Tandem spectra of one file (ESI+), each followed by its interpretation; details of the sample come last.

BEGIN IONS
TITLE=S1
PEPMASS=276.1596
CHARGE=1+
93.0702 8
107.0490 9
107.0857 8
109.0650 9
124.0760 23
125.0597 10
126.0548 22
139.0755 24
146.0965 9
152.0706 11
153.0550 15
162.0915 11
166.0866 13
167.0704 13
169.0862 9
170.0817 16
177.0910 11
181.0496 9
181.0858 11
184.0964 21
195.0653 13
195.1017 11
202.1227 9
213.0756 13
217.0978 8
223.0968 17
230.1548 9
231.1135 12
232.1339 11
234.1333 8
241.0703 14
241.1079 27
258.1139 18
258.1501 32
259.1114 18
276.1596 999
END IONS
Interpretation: Mass differences fit H2O to 258.1501, CH2O2 to 230.1548. Fragment formulas: 184.0964 C9H14NO3+, 170.0817 C8H12NO3+, 153.0550 C8H9O3+, 139.0755 C8H11O2+, 126.0548 C6H8NO2+, 124.0760 C7H10NO+. C16H22NO3+; most likely C16H21NO3 as [M+H]+. No structure assigned. Confidence 0.83. Eluted at 182 s.

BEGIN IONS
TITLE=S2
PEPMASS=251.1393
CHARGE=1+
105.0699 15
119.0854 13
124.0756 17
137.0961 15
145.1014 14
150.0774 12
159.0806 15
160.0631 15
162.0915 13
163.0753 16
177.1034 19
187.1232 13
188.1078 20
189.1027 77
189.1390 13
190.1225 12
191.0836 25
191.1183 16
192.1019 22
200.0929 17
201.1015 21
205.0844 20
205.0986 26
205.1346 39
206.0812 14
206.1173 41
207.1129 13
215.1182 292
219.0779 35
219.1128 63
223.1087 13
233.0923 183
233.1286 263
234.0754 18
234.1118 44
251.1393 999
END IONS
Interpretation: Mass differences fit NH3 to 234.1118, H2O to 233.1286, CH4O to 219.1128, 2 H2O to 215.1182. C13H19N2O3+; most likely C13H18N2O3 as [M+H]+. No structure assigned. Confidence 0.73. Eluted at 185 s.

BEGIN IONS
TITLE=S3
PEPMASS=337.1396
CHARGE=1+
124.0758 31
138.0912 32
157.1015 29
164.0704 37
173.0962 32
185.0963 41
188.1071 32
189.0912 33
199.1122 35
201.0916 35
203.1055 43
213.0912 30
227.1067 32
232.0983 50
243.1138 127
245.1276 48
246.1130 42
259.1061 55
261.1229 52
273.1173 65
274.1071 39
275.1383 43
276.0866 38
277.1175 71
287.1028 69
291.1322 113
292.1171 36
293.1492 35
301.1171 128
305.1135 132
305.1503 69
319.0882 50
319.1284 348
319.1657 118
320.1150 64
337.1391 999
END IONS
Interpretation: Mass differences fit H2O to 319.1284, CH4O to 305.1135, CH3NO to 292.1171, C2H4O2 to 277.1175. Main product ions: 319.1284 C16H19N2O5+, 305.1135 C15H17N2O5+. Best ion formula, uncertain: C16H21N2O6+. Confidence 0.81. Eluted at 192 s.

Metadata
Source given for the study: environmental samples
Instrument: Q Exactive
Sample: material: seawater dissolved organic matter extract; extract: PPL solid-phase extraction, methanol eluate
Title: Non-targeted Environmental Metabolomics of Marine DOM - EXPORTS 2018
